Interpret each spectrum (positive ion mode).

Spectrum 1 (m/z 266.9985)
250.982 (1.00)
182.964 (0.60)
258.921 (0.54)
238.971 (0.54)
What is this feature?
Reads as inorganic or metal-containing ion. Elutes at 19.1 min.

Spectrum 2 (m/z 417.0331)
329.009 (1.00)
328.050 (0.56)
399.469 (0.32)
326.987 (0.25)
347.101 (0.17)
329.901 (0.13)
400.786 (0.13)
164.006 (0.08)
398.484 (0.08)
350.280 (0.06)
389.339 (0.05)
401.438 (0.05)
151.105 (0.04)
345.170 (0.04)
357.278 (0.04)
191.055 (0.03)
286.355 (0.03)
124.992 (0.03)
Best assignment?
Reads as inorganic or metal-containing ion. A better scan would help confirm this. Elutes at 19.2 min.

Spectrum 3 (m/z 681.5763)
115.086 (1.00) <C5H11N2O+>
351.300 (0.41) <C21H39N2O2+>
369.310 (0.26) <C21H41N2O3+>
352.284 (0.22) <C21H38NO3+>
333.290 (0.13) <C21H37N2O+>
116.070 (0.09) <C5H10NO2+>
681.571 (0.08) <C40H77N2O6+ (precursor)>
159.076 (0.06) <C6H11N2O3+>
133.097 (0.05) <C5H13N2O2+>
237.221 (0.04) <C16H29O+>
387.321 (0.03)
141.066 (0.03)
381.383 (0.03)
645.629 (0.02)
Best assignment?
[M+H]+ of C40H76N2O6; a weak lead is CCCCCCCCCCCCCC(CC(=O)NC(CCCN)C(=O)O)OC(=O)CC(O)CCCCCCCC1CC1CCCCCC or something close to it. Likely class: Carboxylic acids and derivatives. Elutes at 19.3 min.
Candidates for C40H76N2O6 [M+H]+, with the chance of each: CCCCCCCCCCCCCC(CC(=O)NC(CCCN)C(=O)O)OC(=O)CC(O)CCCCCCCC1CC1CCCCCC 0.34 | CCCCCCCCCCCCCC(CC(=O)NC(CCCN)C(=O)O)OC(=O)C(O)CCCCCCCCC1CC1CCCCCC 0.23 | something else 0.43

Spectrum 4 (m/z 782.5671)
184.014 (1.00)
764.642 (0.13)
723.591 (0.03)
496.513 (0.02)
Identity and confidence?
Ion formula probably C44H81NO8P+. Likely class: Glycerophospholipids. A better scan would help confirm this. Elutes at 19.3 min.

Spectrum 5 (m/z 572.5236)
282.279 (1.00) <C18H36NO+>
554.514 (0.54) <C34H68NO4+>
300.289 (0.46) <C18H38NO2+>
264.268 (0.43) <C18H34N+>
536.503 (0.28) <C34H66NO3+>
265.252 (0.20) <C18H33O+>
252.268 (0.11) <C17H34N+>
272.258 (0.09) <C16H34NO2+>
318.300 (0.06) <C18H40NO3+>
270.279 (0.04) <C17H36NO+>
518.493 (0.04) <C34H64NO2+>
121.101 (0.02)
314.269 (0.02)
135.117 (0.02)
Which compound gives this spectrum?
A weak lead: Cer 34:0;O4, C34H69NO5, [M+H]+. Elutes at 19.3 min.

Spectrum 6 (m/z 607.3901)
495.265 (1.00) <C30H40O4P+>
551.328 (0.24) <C34H48O4P+>
439.202 (0.23) <C26H32O4P+>
383.140 (0.02)
Identity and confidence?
Likely formula C38H55O4P ([M+H]+, ion C38H56O4P+). Elutes at 19.3 min.
Candidates for C38H55O4P [M+H]+, with the chance of each: CC(C)(C)c1ccc(OP(=O)(Oc2ccc(C(C)(C)C)cc2C(C)(C)C)Oc2ccc(C(C)(C)C)cc2C(C)(C)C)cc1 (in silico) 0.16 | (2-tert-butylphenyl) bis(2,4-ditert-butylphenyl) phosphate, CC(C)(C)c1ccc(OP(=O)(Oc2ccccc2C(C)(C)C)Oc2ccc(C(C)(C)C)cc2C(C)(C)C)c(C(C)(C)C)c1 0.04 | something else 0.80

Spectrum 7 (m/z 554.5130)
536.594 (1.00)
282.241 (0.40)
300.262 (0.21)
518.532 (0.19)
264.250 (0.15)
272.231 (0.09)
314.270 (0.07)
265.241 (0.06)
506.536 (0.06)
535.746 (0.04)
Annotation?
Ion formula probably C34H68NO4+. Some main peaks are unassigned, so the spectrum may be mixed. Elutes at 19.4 min.

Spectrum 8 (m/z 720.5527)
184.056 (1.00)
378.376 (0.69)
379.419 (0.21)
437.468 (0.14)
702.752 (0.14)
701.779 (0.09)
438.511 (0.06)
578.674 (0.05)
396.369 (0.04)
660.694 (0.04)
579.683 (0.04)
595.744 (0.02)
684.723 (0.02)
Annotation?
Composition C39H79NO8P+; not identified further. A better scan would help confirm this. Elutes at 19.4 min.

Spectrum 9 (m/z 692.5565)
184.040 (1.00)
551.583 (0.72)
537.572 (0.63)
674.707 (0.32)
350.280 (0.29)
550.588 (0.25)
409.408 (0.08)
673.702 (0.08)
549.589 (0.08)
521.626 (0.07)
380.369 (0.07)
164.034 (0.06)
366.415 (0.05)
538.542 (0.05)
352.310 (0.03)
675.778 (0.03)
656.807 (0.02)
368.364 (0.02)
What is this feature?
Ion formula probably C38H79NO7P+. A better scan would help confirm this. Elutes at 19.5 min.

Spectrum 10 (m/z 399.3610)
399.362 (1.00) <C28H47O+ (precursor)>
109.065 (0.33) <C7H9O+>
97.064 (0.31) <C6H9O+>
381.351 (0.15) <C28H45+>
123.080 (0.03) <C8H11O+>
255.211 (0.03) <C19H27+>
241.195 (0.03) <C18H25+>
109.101 (0.02) <C8H13+>
95.085 (0.02) <C7H11+>
177.127 (0.02) <C12H17O+>
163.112 (0.02) <C11H15O+>
123.117 (0.02) <C9H15+>
273.221 (0.02) <C19H29O+>
149.132 (0.01) <C11H17+>
297.257 (0.01) <C22H33+>
159.117 (0.01)
217.158 (0.01)
213.164 (0.01)
Best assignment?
[M+H]+ of C28H46O; best candidate, uncertain: campest-4-en-3-one, CC(C)C(C)CCC(C)C1CCC2C3CCC4=CC(=O)CCC4(C)C3CCC12C. Elutes at 19.5 min.
Candidates for C28H46O [M+H]+, with the chance of each: campest-4-en-3-one, CC(C)C(C)CCC(C)C1CCC2C3CCC4=CC(=O)CCC4(C)C3CCC12C 0.68 | CCC(C)CCCC(C)C1CCC2C3CCC4=CC(=O)CCC4(C)C3CCC12C 0.03 | something else 0.29

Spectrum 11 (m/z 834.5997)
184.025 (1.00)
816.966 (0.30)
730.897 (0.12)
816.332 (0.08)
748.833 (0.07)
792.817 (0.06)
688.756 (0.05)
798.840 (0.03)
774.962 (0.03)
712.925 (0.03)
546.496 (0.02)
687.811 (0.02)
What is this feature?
Ion formula probably C48H85NO8P+. A better scan would help confirm this. Elutes at 19.6 min.

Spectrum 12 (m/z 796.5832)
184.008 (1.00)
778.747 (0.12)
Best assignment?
Ion formula probably C45H83NO8P+. Elutes at 19.6 min.

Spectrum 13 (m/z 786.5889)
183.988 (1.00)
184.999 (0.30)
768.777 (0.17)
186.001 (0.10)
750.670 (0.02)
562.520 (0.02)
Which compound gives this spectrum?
Ion formula probably C44H83NO8P+. The selected precursor is its M+2 isotope peak. Elutes at 19.6 min.

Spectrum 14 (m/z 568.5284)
550.518 (1.00) <C35H68NO3+>
324.326 (0.33) <C21H42NO+>
306.315 (0.27) <C21H40N+>
244.227 (0.16) <C14H30NO2+>
532.508 (0.11) <C35H66NO2+>
342.336 (0.02)
294.315 (0.02)
What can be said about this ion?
A weak lead: Cer 35:1;O3, C35H69NO4, [M+H]+. Elutes at 19.8 min.

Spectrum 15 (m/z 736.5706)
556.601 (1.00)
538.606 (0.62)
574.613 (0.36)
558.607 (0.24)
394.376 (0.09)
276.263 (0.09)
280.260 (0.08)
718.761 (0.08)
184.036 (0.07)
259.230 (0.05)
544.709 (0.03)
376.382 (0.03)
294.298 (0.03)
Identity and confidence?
Composition C43H78NO8+; not identified further. A better scan would help confirm this. Some main peaks are unassigned, so the spectrum may be mixed. Elutes at 19.9 min.

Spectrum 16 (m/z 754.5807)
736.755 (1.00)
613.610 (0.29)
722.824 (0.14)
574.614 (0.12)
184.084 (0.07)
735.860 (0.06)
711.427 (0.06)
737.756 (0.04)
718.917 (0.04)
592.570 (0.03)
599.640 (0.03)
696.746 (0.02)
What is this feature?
Ion formula probably C43H80NO9+. This ion alone may not settle the call. Some main peaks are unassigned, so the spectrum may be mixed. Elutes at 19.9 min.

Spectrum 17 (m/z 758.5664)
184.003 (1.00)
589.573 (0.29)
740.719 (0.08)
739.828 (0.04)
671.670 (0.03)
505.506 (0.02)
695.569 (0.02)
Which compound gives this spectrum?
Ion formula probably C42H81NO8P+. Likely class: Glycerophospholipids. A better scan would help confirm this. Elutes at 19.9 min.

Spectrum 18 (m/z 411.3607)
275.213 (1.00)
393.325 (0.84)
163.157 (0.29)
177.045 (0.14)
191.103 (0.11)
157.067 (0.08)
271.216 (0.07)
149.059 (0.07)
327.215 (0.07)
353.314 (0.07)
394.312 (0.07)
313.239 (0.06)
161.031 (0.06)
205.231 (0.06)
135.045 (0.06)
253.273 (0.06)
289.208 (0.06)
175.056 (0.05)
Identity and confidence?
Ion formula probably C29H47O+. A better scan would help confirm this. Some main peaks are unassigned, so the spectrum may be mixed. Elutes at 20.0 min.

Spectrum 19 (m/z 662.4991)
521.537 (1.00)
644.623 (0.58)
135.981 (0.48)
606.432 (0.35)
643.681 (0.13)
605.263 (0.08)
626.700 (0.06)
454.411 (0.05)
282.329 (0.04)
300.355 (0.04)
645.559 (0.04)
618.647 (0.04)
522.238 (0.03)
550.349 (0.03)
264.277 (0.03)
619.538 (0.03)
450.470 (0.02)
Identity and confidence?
Reads as inorganic or metal-containing ion. A better scan would help confirm this. Elutes at 20.0 min.

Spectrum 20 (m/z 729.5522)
588.534 (1.00) <C38H70NO3+>
570.523 (0.90) <C38H68NO2+>
304.299 (0.53) <C21H38N+>
552.513 (0.49) <C38H66NO+>
362.305 (0.40) <C23H40NO2+>
287.273 (0.17) <C21H35+>
266.247 (0.15) <C17H32NO+>
292.263 (0.14) <C19H34NO+>
344.294 (0.11) <C23H38NO+>
524.518 (0.09) <C37H66N+>
308.258 (0.07) <C19H34NO2+>
490.364 (0.06) <C26H53NO5P+>
489.361 (0.05)
95.085 (0.04)
184.073 (0.04)
97.101 (0.04)
540.513 (0.03)
109.101 (0.03)
Which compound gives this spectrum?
A weak lead: PE-Cer 38:3;O3, C40H77N2O7P, [M+H]+. Elutes at 20.0 min.

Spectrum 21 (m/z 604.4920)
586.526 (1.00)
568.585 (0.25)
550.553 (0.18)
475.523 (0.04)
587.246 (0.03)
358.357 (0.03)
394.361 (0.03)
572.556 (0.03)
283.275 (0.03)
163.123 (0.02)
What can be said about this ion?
Composition C37H66NO5+; not identified further. A better scan would help confirm this. Some main peaks are unassigned, so the spectrum may be mixed. Elutes at 20.1 min.

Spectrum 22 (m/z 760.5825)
184.014 (1.00) <C7H7NO3P+>
742.729 (0.14)
741.726 (0.07)
635.685 (0.04)
619.663 (0.04)
702.758 (0.03)
701.721 (0.03)
672.740 (0.02)
724.660 (0.02)
185.092 (0.02)
Which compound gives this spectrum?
Likely the lipid PC 34:1 (C42H82NO8P, [M+H]+). Elutes at 20.1 min.

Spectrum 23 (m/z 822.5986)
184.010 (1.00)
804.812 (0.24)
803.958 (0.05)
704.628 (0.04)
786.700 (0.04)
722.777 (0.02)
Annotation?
Ion formula probably C47H85NO8P+. A better scan would help confirm this. Elutes at 20.1 min.

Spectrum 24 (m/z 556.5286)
311.294 (1.00) <C20H39O2+>
538.518 (0.43) <C34H68NO3+>
282.279 (0.24) <C18H36NO+>
300.289 (0.24) <C18H38NO2+>
264.268 (0.15) <C18H34N+>
556.529 (0.15) <C34H70NO4+ (precursor)>
318.299 (0.10) <C18H40NO3+>
520.507 (0.09) <C34H66NO2+>
256.263 (0.07) <C16H34NO+>
265.252 (0.05) <C18H33O+>
283.263 (0.03)
252.268 (0.02)
What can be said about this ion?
Likely formula C34H69NO4 ([M+H]+, ion C34H70NO4+). Elutes at 20.2 min.

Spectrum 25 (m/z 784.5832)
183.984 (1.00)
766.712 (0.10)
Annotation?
Ion formula probably C44H83NO8P+. Some main peaks are unassigned, so the spectrum may be mixed. Elutes at 20.2 min.

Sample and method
Source given for the study: soil microbial community
Acquired on: LTQ Orbitrap Velos Pro
Preparation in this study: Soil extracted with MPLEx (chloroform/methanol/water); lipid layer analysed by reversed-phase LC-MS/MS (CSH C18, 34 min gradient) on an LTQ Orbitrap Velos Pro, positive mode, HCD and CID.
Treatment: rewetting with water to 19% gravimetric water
Material: arid grassland soil
Time: 20 min after wet-up
Method: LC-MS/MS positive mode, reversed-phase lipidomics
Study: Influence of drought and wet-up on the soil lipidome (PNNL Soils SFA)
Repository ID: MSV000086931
